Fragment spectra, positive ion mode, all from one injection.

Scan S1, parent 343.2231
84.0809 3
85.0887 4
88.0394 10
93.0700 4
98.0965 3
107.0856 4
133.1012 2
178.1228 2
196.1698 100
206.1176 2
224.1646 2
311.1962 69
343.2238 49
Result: Fragments with one fitting formula: 88.0394 C3H6NO2+. No confident formula. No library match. RT = 248 s

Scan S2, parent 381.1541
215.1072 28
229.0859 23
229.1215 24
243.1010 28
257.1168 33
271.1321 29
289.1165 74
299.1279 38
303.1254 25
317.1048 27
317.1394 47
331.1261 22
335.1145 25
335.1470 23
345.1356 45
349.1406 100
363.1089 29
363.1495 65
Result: No confident formula. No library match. RT = 250 s

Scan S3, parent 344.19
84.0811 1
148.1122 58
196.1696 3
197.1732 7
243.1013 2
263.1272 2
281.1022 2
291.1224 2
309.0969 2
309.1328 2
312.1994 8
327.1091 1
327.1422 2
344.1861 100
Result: Fragments with one fitting formula: 148.1122 C10H14N+. No confident formula. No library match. RT = 251 s

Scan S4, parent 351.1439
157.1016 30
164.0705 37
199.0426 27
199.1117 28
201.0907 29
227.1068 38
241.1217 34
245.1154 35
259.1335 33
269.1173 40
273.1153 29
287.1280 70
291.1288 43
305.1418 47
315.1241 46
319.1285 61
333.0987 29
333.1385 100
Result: No confident formula. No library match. RT = 251 s

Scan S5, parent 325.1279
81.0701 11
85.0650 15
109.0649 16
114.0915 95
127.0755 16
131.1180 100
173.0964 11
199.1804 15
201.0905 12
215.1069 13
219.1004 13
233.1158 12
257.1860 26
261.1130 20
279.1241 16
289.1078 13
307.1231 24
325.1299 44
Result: Fragments with one fitting formula: 131.1180 C6H15N2O+, 127.0755 C7H11O2+, 114.0915 C6H12NO+, 109.0649 C7H9O+, 85.0650 C5H9O+, 81.0701 C6H9+. No confident formula. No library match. RT = 252 s

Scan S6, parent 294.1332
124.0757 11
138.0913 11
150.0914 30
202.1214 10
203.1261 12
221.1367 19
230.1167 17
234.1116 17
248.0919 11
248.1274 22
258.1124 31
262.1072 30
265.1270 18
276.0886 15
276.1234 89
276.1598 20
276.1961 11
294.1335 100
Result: Fragments with one fitting formula: 150.0914 C9H12NO+, 138.0913 C8H12NO+, 124.0757 C7H10NO+. No confident formula. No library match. RT = 252 s

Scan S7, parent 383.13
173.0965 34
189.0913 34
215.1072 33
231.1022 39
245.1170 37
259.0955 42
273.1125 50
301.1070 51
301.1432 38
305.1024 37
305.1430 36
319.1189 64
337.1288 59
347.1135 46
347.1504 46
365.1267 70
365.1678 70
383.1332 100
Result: Probably not a sample metabolite as such: calcium adduct ion, CaC18H28O4Cl+. Estimated probability 0.62. RT = 257 s

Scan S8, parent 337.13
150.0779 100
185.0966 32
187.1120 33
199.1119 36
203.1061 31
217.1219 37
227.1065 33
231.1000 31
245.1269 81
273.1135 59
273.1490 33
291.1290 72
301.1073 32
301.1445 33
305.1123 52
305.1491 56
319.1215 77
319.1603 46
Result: Probably not a sample metabolite as such: calcium adduct ion, CaC14H26O5Na+. Estimated probability 0.58. RT = 257 s

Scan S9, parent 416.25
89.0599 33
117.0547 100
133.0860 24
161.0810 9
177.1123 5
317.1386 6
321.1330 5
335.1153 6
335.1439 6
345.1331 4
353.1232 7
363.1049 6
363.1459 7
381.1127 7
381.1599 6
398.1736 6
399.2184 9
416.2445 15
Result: Fragments with one fitting formula: 161.0810 C7H13O4+, 117.0547 C5H9O3+, 89.0599 C4H9O2+. No confident formula. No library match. RT = 258 s

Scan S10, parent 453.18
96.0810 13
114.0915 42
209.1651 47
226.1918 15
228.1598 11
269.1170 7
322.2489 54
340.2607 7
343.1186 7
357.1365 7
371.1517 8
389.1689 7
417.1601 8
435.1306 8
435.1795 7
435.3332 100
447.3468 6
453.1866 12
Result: Fragments with one fitting formula: 114.0915 C6H12NO+, 96.0810 C6H10N+. No confident formula. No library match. RT = 259 s

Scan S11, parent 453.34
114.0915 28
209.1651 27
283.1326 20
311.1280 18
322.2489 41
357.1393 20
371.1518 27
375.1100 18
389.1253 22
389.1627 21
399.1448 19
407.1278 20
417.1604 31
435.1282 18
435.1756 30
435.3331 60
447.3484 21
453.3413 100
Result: Fragments with one fitting formula: 114.0915 C6H12NO+. No confident formula. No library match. RT = 260 s

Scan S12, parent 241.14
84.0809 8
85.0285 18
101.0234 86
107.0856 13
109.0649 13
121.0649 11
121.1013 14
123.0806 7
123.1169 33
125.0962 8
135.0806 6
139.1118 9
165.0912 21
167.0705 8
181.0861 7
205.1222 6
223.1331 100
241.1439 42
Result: No confident formula. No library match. RT = 262 s

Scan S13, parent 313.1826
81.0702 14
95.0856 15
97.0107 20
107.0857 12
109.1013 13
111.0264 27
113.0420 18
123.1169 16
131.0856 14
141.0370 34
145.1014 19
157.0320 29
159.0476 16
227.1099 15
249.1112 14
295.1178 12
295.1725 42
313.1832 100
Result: Fragments with one fitting formula: 123.1169 C9H15+, 109.1013 C8H13+, 107.0857 C8H11+, 95.0856 C7H11+, 81.0702 C6H9+. No confident formula. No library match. RT = 264 s

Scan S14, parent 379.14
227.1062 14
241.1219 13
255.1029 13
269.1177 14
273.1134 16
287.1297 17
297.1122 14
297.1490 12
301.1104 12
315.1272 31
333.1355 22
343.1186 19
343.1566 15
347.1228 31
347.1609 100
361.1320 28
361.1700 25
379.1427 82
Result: No confident formula. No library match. RT = 266 s

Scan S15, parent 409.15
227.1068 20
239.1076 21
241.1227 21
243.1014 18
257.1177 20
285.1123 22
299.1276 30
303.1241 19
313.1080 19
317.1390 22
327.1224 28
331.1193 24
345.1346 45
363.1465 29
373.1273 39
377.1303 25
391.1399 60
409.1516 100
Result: No confident formula. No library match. RT = 266 s

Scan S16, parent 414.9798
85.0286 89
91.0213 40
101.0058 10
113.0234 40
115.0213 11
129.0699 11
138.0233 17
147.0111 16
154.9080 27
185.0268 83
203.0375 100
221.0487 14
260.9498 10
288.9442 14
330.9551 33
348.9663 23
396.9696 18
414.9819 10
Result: Fragments with one fitting formula: 129.0699 C10H9+, 113.0234 C5H5O3+, 85.0286 C4H5O2+. No confident formula. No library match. RT = 267 s

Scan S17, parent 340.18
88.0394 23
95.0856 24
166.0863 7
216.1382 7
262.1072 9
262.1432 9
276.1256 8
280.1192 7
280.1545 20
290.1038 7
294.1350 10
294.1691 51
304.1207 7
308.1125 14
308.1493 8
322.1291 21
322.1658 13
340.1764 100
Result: Probably not a sample metabolite as such: calcium adduct ion, CaC16H30NO4+. Estimated probability 0.52. RT = 267 s

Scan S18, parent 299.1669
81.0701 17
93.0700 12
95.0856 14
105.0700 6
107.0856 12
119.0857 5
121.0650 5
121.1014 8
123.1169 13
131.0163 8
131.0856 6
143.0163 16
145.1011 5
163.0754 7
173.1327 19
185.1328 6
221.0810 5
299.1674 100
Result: Fragments with one fitting formula: 123.1169 C9H15+, 121.1014 C9H13+, 121.0650 C8H9O+, 119.0857 C9H11+, 107.0856 C8H11+, 105.0700 C8H9+, 95.0856 C7H11+, 93.0700 C7H9+, 81.0701 C6H9+. No confident formula. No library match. RT = 267 s

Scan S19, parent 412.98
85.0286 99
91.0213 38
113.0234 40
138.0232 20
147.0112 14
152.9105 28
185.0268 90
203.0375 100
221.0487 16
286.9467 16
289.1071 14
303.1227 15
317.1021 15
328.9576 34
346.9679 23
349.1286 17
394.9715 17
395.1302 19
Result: Fragments with one fitting formula: 113.0234 C5H5O3+, 85.0286 C4H5O2+. No confident formula. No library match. RT = 267 s

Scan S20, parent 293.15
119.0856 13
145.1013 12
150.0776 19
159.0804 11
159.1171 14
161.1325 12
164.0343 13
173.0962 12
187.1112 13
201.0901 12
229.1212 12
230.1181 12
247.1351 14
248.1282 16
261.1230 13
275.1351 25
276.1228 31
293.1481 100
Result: Fragments with one fitting formula: 161.1325 C12H17+, 159.1171 C12H15+, 150.0776 C6H8N5+, 119.0856 C9H11+. No confident formula. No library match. RT = 270 s

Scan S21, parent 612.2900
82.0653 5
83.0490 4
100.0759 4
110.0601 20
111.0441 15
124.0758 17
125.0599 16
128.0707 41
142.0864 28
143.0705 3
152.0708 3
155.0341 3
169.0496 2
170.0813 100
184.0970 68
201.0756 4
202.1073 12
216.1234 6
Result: Fragments with one fitting formula: 170.0813 C8H12NO3+, 142.0864 C7H12NO2+, 128.0707 C6H10NO2+, 125.0599 C7H9O2+, 124.0758 C7H10NO+, 111.0441 C6H7O2+, 110.0601 C6H8NO+. No confident formula. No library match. RT = 271 s

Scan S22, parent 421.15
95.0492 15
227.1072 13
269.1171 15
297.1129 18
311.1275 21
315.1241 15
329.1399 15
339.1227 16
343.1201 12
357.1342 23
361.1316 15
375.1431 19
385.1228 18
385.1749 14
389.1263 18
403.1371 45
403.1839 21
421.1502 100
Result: Fragments with one fitting formula: 95.0492 C6H7O+. No confident formula. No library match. RT = 271 s

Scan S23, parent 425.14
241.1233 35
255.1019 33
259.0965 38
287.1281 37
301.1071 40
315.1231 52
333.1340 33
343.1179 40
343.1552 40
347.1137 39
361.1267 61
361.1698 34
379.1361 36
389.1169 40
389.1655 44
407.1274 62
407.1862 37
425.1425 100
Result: Probably not a sample metabolite as such: calcium adduct ion, CaC15H31NO8S+. Estimated probability 0.54. RT = 276 s

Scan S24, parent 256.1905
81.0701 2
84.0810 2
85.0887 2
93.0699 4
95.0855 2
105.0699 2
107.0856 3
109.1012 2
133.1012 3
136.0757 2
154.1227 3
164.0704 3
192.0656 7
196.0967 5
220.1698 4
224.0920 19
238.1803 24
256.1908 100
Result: Fragments with one fitting formula: 154.1227 C9H16NO+, 109.1012 C8H13+, 107.0856 C8H11+, 95.0855 C7H11+, 93.0699 C7H9+, 84.0810 C5H10N+, 81.0701 C6H9+. No confident formula. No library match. RT = 278 s

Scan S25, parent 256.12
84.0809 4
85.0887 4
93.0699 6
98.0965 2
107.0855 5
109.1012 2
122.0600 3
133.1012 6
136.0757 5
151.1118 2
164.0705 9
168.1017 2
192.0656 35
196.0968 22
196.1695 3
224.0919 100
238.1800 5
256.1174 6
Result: Probably not a sample metabolite as such: calcium adduct ion, CaC9H23NO3Na+. Estimated probability 0.58. RT = 280 s

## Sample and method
Source given for the study: environmental samples
Instrument: Q Exactive
Preparation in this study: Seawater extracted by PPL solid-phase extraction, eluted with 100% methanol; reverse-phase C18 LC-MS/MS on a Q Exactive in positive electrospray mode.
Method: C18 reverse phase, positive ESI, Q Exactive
Latitude and longitude as deposited: 34.85 N, 121.45 W
Material: seawater dissolved organic matter
Extract: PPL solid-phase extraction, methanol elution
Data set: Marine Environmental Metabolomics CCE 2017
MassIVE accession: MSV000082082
